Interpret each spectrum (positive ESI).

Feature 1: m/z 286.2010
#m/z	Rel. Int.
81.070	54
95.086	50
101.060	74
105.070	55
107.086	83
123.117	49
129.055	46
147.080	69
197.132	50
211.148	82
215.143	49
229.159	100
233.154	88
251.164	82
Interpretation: Best ion formula, uncertain: C15H28NO4+. tR 4.8 min.
Peak assignments: m/z 81.070 C6H9+; m/z 95.086 C7H11+; m/z 101.060 C5H9O2+; m/z 105.070 C8H9+; m/z 107.086 C8H11+; m/z 129.055 C6H9O3+; m/z 147.080 C10H11O+; m/z 197.132 C15H17+ (loss of H11NO4); m/z 215.143 C15H19O+ (loss of H9NO3); m/z 233.154 C15H21O2+ (loss of 2 H2O + NH3); m/z 251.164 C15H23O3+ (loss of H2O + NH3)

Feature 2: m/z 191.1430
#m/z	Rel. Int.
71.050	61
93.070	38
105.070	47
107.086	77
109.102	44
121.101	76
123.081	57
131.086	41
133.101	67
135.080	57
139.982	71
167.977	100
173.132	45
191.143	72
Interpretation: Composition C13H19O+; not identified further. tR 4.8 min.
Peak assignments: m/z 71.050 C4H7O+; m/z 93.070 C7H9+ (loss of C6H10O); m/z 105.070 C8H9+ (loss of C5H10O); m/z 107.086 C8H11+ (loss of C5H8O); m/z 109.102 C8H13+ (loss of C5H6O); m/z 123.081 C8H11O+ (loss of C5H8); m/z 135.080 C9H11O+ (loss of C4H8); m/z 191.143 C13H19O+ (precursor)

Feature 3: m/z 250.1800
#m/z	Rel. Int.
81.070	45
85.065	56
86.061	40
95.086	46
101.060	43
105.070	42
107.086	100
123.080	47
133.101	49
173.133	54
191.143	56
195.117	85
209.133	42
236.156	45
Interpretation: Best ion formula, uncertain: C15H24NO2+. tR 4.8 min.
Peak assignments: m/z 81.070 C6H9+; m/z 85.065 C5H9O+; m/z 95.086 C7H11+; m/z 101.060 C5H9O2+; m/z 105.070 C8H9+; m/z 107.086 C8H11+; m/z 123.080 C8H11O+; m/z 191.143 C13H19O+ (loss of C2H5NO)

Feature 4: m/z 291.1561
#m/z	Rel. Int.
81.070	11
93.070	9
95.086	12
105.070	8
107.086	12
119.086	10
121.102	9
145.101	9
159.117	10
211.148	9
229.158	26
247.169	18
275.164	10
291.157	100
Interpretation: Composition C15H24NaO4+; not identified further. This ion alone may not settle the call. tR 4.8 min.
Peak assignments: m/z 81.070 C6H9+; m/z 93.070 C7H9+; m/z 95.086 C7H11+; m/z 105.070 C8H9+; m/z 107.086 C8H11+; m/z 119.086 C9H11+; m/z 291.157 C15H24NaO4+ (precursor)

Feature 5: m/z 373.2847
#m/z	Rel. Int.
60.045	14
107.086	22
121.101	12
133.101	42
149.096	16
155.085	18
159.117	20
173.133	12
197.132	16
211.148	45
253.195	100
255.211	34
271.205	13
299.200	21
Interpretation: Best ion formula, uncertain: C23H37N2O2+. This ion alone may not settle the call. tR 4.8 min.
Peak assignments: m/z 60.045 C2H6NO+; m/z 107.086 C8H11+; m/z 149.096 C10H13O+; m/z 155.085 C12H11+; m/z 197.132 C15H17+; m/z 211.148 C16H19+; m/z 253.195 C19H25+; m/z 255.211 C19H27+; m/z 271.205 C19H27O+; m/z 299.200 C20H27O2+ (loss of C3H10N2)

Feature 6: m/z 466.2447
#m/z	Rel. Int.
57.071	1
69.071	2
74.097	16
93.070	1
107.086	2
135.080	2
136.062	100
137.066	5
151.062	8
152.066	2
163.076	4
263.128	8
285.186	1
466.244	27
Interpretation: Ranked ion formulas (unconfirmed): C25H32N5O4+, score 0.26. Low-mass fragments fit 151.062 C6H7N4O+. tR 4.8 min.

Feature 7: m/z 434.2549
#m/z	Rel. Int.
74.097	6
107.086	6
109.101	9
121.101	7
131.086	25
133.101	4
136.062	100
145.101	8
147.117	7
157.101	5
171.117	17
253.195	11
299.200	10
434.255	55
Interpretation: Low-mass fragments fit 109.101 C8H13+, 107.086 C8H11+. tR 4.8 min.

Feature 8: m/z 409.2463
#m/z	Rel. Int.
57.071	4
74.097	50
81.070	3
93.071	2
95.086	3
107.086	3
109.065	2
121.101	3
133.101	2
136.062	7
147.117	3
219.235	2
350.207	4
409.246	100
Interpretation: Low-mass fragments fit 107.086 C8H11+, 95.086 C7H11+, 81.070 C6H9+. tR 4.8 min.

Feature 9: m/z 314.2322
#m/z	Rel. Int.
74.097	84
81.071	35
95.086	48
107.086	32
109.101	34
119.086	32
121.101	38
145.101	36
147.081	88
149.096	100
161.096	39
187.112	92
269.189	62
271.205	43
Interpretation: Best ion formula, uncertain: C17H32NO4+. tR 4.9 min.
Peak assignments: m/z 81.071 C6H9+; m/z 95.086 C7H11+; m/z 107.086 C8H11+; m/z 109.101 C8H13+; m/z 119.086 C9H11+; m/z 147.081 C10H11O+; m/z 149.096 C10H13O+; m/z 161.096 C11H13O+

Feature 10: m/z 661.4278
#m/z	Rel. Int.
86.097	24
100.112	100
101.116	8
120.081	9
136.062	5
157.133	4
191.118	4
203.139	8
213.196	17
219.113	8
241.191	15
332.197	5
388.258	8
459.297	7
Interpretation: Low-mass fragments fit 120.081 C8H10N+, 100.112 C6H14N+, 86.097 C5H12N+. Commonly read as 86.097 (leucine or isoleucine immonium), though other structures fit. tR 4.9 min.

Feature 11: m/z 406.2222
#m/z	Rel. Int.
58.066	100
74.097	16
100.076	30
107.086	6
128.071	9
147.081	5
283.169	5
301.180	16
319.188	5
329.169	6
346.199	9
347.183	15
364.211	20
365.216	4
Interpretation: Best ion formula, uncertain: C22H32NO6+. This ion alone may not settle the call. tR 4.9 min.
Peak assignments: m/z 58.066 C3H8N+; m/z 74.097 C4H12N+; m/z 100.076 C5H10NO+; m/z 107.086 C8H11+; m/z 128.071 C6H10NO2+; m/z 147.081 C10H11O+; m/z 283.169 C19H23O2+; m/z 301.180 C19H25O3+; m/z 364.211 C20H30NO5+ (loss of C2H2O)

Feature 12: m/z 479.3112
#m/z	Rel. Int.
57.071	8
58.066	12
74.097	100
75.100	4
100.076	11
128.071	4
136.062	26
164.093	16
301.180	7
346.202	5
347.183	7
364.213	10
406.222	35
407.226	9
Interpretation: Low-mass fragments fit 164.093 C7H10N5+, 100.076 C5H10NO+. tR 4.9 min.

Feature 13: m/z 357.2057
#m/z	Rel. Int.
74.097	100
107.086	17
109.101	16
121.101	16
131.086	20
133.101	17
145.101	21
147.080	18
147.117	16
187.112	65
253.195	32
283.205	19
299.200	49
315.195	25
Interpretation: Composition C22H29O4+; not identified further. This scan alone may not settle the call. tR 4.9 min.
Peak assignments: m/z 107.086 C8H11+; m/z 109.101 C8H13+; m/z 147.080 C10H11O+; m/z 187.112 C13H15O+; m/z 253.195 C19H25+; m/z 283.205 C20H27O+ (loss of C2H2O3); m/z 299.200 C20H27O2+ (loss of C2H2O2)

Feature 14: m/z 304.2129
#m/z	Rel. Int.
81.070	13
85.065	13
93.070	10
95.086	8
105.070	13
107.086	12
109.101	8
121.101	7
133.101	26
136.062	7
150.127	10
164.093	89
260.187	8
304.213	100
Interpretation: Ranked ion formulas (unconfirmed): C16H26N5O+, score 0.37. Low-mass fragments fit 164.093 C7H10N5+, 109.101 C8H13+, 93.070 C7H9+, 85.065 C5H9O+, 81.070 C6H9+. tR 4.9 min.

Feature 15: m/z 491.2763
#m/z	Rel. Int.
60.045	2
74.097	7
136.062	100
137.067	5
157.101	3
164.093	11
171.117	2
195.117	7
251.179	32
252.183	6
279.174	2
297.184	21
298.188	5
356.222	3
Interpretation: Ranked ion formulas (unconfirmed): C27H35N6O3+, score 0.10. Low-mass fragments fit 164.093 C7H10N5+, 74.097 C4H12N+. tR 4.9 min.

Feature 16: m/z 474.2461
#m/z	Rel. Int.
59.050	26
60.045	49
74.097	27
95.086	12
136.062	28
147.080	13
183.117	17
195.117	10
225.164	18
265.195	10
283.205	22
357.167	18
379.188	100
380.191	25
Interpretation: Best ion formula, uncertain: C24H37NNaO7+. This ion alone may not settle the call. tR 4.9 min.
Peak assignments: m/z 59.050 C3H7O+; m/z 60.045 C2H6NO+; m/z 74.097 C4H12N+; m/z 95.086 C7H11+; m/z 147.080 C10H11O+; m/z 183.117 C14H15+; m/z 195.117 C15H15+; m/z 225.164 C17H21+; m/z 265.195 C20H25+

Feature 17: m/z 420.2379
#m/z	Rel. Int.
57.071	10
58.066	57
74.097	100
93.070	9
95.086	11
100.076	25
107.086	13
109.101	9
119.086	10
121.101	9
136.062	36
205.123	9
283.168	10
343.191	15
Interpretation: Low-mass fragments fit 119.086 C9H11+, 109.101 C8H13+, 107.086 C8H11+, 100.076 C5H10NO+, 95.086 C7H11+, 93.070 C7H9+. tR 5.0 min.

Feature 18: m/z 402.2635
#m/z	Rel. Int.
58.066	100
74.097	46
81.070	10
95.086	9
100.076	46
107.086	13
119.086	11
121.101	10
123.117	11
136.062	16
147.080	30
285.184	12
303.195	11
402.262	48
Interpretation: Best ion formula, uncertain: C24H36NO4+. tR 5.0 min.
Peak assignments: m/z 58.066 C3H8N+; m/z 74.097 C4H12N+; m/z 81.070 C6H9+; m/z 95.086 C7H11+; m/z 100.076 C5H10NO+; m/z 107.086 C8H11+; m/z 119.086 C9H11+; m/z 147.080 C10H11O+; m/z 303.195 C19H27O3+ (loss of C5H9NO); m/z 402.262 C24H36NO4+ (precursor)

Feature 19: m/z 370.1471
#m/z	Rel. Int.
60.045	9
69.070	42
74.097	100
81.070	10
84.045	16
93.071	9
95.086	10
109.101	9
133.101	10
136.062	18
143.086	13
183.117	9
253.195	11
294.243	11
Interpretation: Low-mass fragments fit 143.086 C11H11+, 109.101 C8H13+, 95.086 C7H11+, 84.045 C4H6NO+, 81.070 C6H9+. Commonly read as 84.045 (glutamate or glutamine fragment), though other structures fit. tR 5.1 min.

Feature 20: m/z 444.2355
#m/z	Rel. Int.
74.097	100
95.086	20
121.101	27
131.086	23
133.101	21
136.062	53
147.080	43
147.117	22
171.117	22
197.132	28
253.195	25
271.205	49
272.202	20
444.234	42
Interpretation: Best ion formula, uncertain: C23H35NNaO6+. This ion alone may not settle the call. tR 5.1 min.
Peak assignments: m/z 74.097 C4H12N+; m/z 95.086 C7H11+; m/z 147.080 C10H11O+; m/z 197.132 C15H17+; m/z 253.195 C19H25+; m/z 271.205 C19H27O+; m/z 272.202 C18H26NO+; m/z 444.234 C23H35NNaO6+ (precursor)

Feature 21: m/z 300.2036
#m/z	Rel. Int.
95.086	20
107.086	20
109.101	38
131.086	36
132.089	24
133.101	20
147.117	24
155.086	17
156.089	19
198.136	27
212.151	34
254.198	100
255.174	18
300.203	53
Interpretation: Composition C20H27O2+; not identified further. What was isolated is the M+1 isotope of that ion. tR 5.2 min.

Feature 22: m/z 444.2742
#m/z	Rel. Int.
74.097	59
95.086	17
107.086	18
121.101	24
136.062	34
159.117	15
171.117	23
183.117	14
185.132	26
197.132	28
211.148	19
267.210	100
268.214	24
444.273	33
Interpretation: Best ion formula, uncertain: C26H38NO5+. tR 5.2 min.
Peak assignments: m/z 74.097 C4H12N+; m/z 95.086 C7H11+; m/z 107.086 C8H11+; m/z 183.117 C14H15+; m/z 185.132 C14H17+; m/z 197.132 C15H17+; m/z 211.148 C16H19+; m/z 267.210 C20H27+; m/z 444.273 C26H38NO5+ (precursor)

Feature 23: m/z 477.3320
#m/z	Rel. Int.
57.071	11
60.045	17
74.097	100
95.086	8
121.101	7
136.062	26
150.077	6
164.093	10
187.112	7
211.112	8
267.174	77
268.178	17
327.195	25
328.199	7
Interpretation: Low-mass fragments fit 164.093 C7H10N5+, 150.077 C6H8N5+, 95.086 C7H11+, 74.097 C4H12N+. tR 5.2 min.

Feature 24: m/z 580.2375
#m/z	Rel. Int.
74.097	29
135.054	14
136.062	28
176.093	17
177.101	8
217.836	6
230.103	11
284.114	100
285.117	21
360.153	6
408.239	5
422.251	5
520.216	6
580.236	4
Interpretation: Low-mass fragments fit 74.097 C4H12N+. tR 5.2 min.

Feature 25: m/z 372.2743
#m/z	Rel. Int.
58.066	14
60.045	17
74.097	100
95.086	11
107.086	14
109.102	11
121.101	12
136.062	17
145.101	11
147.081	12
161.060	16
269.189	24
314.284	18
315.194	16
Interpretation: Best ion formula, uncertain: C20H38NO5+. tR 5.3 min.
Peak assignments: m/z 95.086 C7H11+; m/z 107.086 C8H11+; m/z 109.102 C8H13+; m/z 147.081 C10H11O+; m/z 161.060 C10H9O2+; m/z 269.189 C19H25O+

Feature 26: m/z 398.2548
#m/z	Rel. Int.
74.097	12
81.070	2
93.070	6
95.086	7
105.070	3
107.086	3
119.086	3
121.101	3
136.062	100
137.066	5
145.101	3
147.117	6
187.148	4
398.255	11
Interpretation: Low-mass fragments fit 95.086 C7H11+, 93.070 C7H9+, 74.097 C4H12N+. tR 5.4 min.

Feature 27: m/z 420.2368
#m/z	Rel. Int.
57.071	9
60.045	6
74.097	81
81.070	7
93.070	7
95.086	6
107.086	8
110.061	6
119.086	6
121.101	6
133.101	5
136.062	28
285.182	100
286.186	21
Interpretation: Low-mass fragments fit 119.086 C9H11+, 110.061 C6H8NO+, 107.086 C8H11+, 95.086 C7H11+, 93.070 C7H9+, 81.070 C6H9+, 74.097 C4H12N+. tR 5.4 min.

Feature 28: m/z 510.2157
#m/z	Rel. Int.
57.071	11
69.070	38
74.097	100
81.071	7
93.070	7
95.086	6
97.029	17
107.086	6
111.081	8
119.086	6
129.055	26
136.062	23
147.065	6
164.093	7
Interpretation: Low-mass fragments fit 164.093 C7H10N5+, 129.055 C6H9O3+, 119.086 C9H11+, 111.081 C7H11O+, 107.086 C8H11+, 97.029 C5H5O2+, 95.086 C7H11+, 93.070 C7H9+, 74.097 C4H12N+. tR 5.4 min.

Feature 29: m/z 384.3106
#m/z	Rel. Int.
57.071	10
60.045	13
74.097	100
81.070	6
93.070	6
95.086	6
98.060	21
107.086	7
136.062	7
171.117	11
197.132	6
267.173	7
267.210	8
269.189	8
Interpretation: Best ion formula, uncertain: C22H42NO4+. tR 5.4 min.
Peak assignments: m/z 57.071 C4H9+; m/z 60.045 C2H6NO+; m/z 74.097 C4H12N+; m/z 81.070 C6H9+; m/z 93.070 C7H9+; m/z 95.086 C7H11+; m/z 98.060 C5H8NO+; m/z 107.086 C8H11+; m/z 197.132 C15H17+

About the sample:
Source given for the study: environmental samples
MS platform: Q Exactive HF
Preparation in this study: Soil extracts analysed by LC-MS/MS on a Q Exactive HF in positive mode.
Material: forest soil
Setting: forest
Method: positive mode LC-MS/MS, Q Exactive HF
Project: Tuebingen Forest Soil Meta-Metabolome
Tags: Soil, Meta-Metabolome
